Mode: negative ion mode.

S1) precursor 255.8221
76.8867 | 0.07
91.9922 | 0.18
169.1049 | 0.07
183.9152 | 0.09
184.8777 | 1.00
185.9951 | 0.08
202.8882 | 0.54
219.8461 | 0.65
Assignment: Likely inorganic or metal-containing ion. Confidence 0.80. RT 28.9 min. Energy setting: 53.

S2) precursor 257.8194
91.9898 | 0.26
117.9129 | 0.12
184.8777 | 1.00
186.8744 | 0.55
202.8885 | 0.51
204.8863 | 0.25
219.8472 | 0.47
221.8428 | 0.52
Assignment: Likely inorganic or metal-containing ion. Confidence 0.80. RT 28.9 min. Energy setting: 53.

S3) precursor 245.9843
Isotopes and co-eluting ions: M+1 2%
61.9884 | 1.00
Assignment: Candidate ion formulas, none certain: C4H9NO7PS- (score 0.77, explains 69%). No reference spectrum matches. RT 29.0 min. Energy setting: 53.

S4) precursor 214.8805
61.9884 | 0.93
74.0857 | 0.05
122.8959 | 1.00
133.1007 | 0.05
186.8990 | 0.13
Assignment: Likely inorganic or metal-containing ion. Confidence 0.80. RT 29.0 min. Energy setting: 53.

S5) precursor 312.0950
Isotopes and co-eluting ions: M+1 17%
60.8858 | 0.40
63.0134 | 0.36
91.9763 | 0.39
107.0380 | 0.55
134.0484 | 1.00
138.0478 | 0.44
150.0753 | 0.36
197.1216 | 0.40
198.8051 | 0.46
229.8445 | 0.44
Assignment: Best ion formula, uncertain: C11H14N5O6-. This scan alone may not settle the call. Much of the strong signal is not assigned to this ion. RT 29.1 min. Energy setting: 53.

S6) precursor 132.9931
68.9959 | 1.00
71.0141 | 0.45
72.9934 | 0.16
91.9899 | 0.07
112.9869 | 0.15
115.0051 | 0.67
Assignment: By mass alone: 71.0141 C3H3O2-. No formula scored well. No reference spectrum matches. The spectrum may be mixed. RT 29.1 min. Energy setting: 53.

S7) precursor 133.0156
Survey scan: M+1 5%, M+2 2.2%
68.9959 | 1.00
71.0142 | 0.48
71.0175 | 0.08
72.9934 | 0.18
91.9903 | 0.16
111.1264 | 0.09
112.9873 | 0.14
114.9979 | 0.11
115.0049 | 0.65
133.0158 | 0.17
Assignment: Best ion formula, uncertain: C5HN4O-. This scan alone may not settle the call. Much of the strong signal is not assigned to this ion. RT 29.2 min. Energy setting: 53.

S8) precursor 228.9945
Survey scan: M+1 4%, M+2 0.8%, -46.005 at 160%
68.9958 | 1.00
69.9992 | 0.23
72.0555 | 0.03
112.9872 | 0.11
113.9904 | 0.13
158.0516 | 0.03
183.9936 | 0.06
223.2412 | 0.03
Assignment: The ion is C4H3F6O4-. Likely class: Organooxygen compounds. This scan alone may not settle the call. Confidence 0.97. RT 29.2 min. Energy setting: 53.
Fragment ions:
- 68.9958 CF3- (C3H3F3O4 lost)

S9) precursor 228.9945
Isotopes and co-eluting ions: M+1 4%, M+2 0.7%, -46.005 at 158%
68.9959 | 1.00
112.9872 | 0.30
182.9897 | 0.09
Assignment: Best ion formula, uncertain: C4H3F6O4-. Confidence 0.84. RT 29.3 min. Energy setting: 53.
Fragment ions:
- 68.9959 CF3- (C3H3F3O4 lost)
- 182.9897 C3HF6O2- (CH2O2 lost)

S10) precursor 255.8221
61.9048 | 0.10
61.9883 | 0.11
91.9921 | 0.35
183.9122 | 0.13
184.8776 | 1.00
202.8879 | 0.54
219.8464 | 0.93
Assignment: Likely inorganic or metal-containing ion. Confidence 0.80. RT 29.3 min. Energy setting: 53.

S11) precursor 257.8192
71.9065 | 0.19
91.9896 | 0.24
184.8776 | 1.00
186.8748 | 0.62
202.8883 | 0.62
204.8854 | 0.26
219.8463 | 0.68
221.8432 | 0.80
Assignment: Likely inorganic or metal-containing ion. Confidence 0.80. RT 29.3 min. Energy setting: 53.

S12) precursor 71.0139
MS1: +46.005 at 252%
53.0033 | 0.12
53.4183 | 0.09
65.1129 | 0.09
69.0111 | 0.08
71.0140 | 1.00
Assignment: The ion is C3H3O2-. This scan alone may not settle the call. RT 29.4 min. Energy setting: 53.

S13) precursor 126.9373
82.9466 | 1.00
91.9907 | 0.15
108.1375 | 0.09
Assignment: Likely inorganic or metal-containing ion. This scan alone may not settle the call. Confidence 0.78. RT 29.4 min. Energy setting: 53.

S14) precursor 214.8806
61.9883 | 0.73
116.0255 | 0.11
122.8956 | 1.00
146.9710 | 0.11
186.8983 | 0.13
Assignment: Likely inorganic or metal-containing ion. Confidence 0.80. RT 29.4 min. Energy setting: 53.

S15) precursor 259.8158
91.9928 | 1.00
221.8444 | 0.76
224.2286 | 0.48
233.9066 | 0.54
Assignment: Likely inorganic or metal-containing ion. This scan alone may not settle the call. Confidence 0.78. RT 29.4 min. Energy setting: 53.

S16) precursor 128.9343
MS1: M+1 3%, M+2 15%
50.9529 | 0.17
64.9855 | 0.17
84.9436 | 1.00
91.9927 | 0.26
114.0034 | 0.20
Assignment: Likely inorganic or metal-containing ion. Confidence 0.80. RT 29.5 min. Energy setting: 53.

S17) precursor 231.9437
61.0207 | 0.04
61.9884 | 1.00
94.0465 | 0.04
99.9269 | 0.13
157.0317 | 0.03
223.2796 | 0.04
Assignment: Likely inorganic or metal-containing ion. This scan alone may not settle the call. Confidence 0.78. The spectrum may be mixed. RT 29.5 min. Energy setting: 53.

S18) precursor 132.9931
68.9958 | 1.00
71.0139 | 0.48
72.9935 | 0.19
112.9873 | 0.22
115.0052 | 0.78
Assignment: By mass alone: 71.0139 C3H3O2-. No formula scored well. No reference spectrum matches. The spectrum may be mixed. RT 29.5 min. Energy setting: 53.

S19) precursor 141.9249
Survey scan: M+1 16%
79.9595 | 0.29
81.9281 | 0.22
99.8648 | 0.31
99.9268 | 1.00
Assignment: Likely inorganic or metal-containing ion. Confidence 0.65. RT 29.5 min. Energy setting: 53.

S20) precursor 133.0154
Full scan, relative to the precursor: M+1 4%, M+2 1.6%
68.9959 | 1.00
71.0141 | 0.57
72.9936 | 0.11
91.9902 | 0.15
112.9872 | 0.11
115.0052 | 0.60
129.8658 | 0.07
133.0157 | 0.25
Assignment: Best ion formula, uncertain: C5HN4O-. This scan alone may not settle the call. Much of the strong signal is not assigned to this ion. RT 29.6 min. Energy setting: 53.

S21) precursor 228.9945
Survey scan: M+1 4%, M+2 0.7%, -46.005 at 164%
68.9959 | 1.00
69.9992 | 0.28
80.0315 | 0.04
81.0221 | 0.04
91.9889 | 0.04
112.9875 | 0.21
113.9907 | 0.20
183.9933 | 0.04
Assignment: The ion is C4H3F6O4-. Likely class: Organooxygen compounds. This scan alone may not settle the call. Confidence 0.97. RT 29.6 min. Energy setting: 53.
Fragment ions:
- 68.9959 CF3- (C3H3F3O4 lost)

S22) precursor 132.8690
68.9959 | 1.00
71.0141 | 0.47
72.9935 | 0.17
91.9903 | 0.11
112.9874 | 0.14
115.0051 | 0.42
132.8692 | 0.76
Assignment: No formula scored well. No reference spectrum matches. The spectrum may be mixed. RT 29.6 min. Energy setting: 53.

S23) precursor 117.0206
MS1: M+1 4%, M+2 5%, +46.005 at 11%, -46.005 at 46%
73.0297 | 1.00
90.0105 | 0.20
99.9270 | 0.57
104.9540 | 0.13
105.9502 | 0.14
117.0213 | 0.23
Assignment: Likely inorganic or metal-containing ion. This scan alone may not settle the call. Confidence 0.78. RT 29.6 min. Energy setting: 53.

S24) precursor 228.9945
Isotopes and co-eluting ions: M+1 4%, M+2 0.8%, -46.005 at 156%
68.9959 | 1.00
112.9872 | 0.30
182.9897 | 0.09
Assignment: Best ion formula, uncertain: C4H3F6O4-. Confidence 0.84. RT 29.7 min. Energy setting: 53.
Fragment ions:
- 68.9959 CF3- (C3H3F3O4 lost)
- 182.9897 C3HF6O2- (CH2O2 lost)

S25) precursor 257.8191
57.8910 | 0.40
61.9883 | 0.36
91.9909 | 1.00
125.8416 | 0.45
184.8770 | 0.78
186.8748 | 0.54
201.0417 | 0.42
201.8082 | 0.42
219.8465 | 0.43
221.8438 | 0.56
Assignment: Likely inorganic or metal-containing ion. Confidence 0.65. RT 29.8 min. Energy setting: 53.

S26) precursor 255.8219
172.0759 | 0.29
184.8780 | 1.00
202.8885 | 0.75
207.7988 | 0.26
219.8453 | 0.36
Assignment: Likely inorganic or metal-containing ion. Confidence 0.65. RT 29.8 min. Energy setting: 53.

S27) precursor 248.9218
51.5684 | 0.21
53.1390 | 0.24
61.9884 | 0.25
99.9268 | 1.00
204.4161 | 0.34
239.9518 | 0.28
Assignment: Likely inorganic or metal-containing ion. This scan alone may not settle the call. Confidence 0.78. RT 29.8 min. Energy setting: 53.

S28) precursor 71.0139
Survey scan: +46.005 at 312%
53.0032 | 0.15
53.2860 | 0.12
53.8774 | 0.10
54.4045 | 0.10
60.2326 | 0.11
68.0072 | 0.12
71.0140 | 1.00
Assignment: Best ion formula, uncertain: C3H3O2-. This scan alone may not settle the call. RT 29.8 min. Energy setting: 53.

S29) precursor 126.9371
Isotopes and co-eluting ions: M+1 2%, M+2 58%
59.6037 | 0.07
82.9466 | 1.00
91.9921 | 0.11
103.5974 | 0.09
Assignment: Likely inorganic or metal-containing ion. This scan alone may not settle the call. Confidence 0.77. RT 29.9 min. Energy setting: 53.

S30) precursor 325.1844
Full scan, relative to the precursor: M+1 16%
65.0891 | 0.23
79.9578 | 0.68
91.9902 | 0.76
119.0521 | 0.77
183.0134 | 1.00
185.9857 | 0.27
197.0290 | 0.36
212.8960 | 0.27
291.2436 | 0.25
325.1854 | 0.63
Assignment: The ion is C18H29O3S-. This scan alone may not settle the call. RT 29.9 min. Energy setting: 53.

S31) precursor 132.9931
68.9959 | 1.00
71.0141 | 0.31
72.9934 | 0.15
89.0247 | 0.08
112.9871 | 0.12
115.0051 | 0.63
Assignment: By mass alone: 71.0141 C3H3O2-. No formula scored well. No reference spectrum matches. The spectrum may be mixed. RT 29.9 min. Energy setting: 53.

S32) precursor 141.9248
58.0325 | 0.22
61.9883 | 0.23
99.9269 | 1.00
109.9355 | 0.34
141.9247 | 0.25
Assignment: Likely inorganic or metal-containing ion. This scan alone may not settle the call. Confidence 0.78. RT 30.0 min. Energy setting: 53.

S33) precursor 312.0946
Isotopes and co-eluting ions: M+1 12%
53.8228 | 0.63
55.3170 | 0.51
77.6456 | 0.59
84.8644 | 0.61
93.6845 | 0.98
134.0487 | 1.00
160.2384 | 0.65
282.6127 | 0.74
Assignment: Best ion formula, uncertain: C11H14N5O6-. This scan alone may not settle the call. Much of the strong signal is not assigned to this ion. RT 30.0 min. Energy setting: 53.

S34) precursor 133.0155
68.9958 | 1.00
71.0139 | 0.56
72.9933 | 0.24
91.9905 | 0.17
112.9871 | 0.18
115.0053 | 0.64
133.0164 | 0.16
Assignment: Best ion formula, uncertain: C5HN4O-. This scan alone may not settle the call. The spectrum may be mixed. RT 30.0 min. Energy setting: 53.

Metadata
Acquired on: Thermo Q Exactive Orbitrap
Run type: pooled QC
Sample: material: Duodenum; chromatography: HILIC; Merck SeQuant ZIC-HILIC (150 x 2.1 mm, 5 µm); sample source: Quality Control
Dataset: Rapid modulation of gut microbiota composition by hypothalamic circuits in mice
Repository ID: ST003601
